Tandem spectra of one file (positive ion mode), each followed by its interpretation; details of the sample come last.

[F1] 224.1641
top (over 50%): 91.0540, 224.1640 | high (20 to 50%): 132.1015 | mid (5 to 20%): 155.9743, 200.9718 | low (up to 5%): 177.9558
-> Best ion formula, uncertain: C13H22NO2+. Likely class: Benzene and substituted derivatives. Observed at 0.7 min.
Fragment ions: 224.1640: C13H22NO2+ (precursor); 132.1015: C6H14NO2+ loss of C7H8; 91.0540: C7H7+ loss of C6H15NO2
Possible structures for C13H22NO2 [M]+ (probability): 11% benzyl-ethyl-bis(2-hydroxyethyl)azanium, CC[N+](CCO)(CCO)Cc1ccccc1; 10% benzyl-[2-(2-hydroxyethoxy)ethyl]-dimethylazanium, C[N+](C)(CCOCCO)Cc1ccccc1; 5% C[N+](CCO)(CCCO)Cc1ccccc1 (in silico); 74% other

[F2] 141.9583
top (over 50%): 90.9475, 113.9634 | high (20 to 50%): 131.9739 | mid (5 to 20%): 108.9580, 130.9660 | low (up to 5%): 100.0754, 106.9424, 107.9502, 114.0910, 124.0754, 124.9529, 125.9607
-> Reads as iron adduct ion (FeC3H4NO2+). Observed at 0.7 min.

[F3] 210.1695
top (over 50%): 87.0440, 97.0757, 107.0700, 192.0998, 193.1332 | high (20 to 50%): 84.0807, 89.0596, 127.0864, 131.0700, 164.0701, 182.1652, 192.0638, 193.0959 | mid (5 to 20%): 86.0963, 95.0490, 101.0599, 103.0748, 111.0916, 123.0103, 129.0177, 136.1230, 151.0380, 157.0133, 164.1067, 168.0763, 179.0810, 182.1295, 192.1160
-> By mass alone: 111.0916 C6H11N2+, 107.0700 C4H11O3+, 97.0757 C5H9N2+. Observed at 0.7 min.

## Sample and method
Organism or sample type: Homo sapiens
Mass spectrometer: Q Exactive
This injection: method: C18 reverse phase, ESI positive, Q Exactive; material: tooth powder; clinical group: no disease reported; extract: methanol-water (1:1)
Dataset: phase2 1000 teeth
